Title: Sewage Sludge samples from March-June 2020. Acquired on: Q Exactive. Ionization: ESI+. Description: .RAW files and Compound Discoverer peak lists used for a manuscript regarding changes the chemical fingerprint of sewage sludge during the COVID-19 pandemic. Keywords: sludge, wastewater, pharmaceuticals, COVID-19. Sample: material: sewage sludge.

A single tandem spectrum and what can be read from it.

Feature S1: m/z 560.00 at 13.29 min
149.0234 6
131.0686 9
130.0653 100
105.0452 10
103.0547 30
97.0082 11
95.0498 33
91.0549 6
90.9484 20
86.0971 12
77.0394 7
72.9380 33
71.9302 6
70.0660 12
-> Reads as inorganic or metal-containing ion. A better scan would help confirm this.
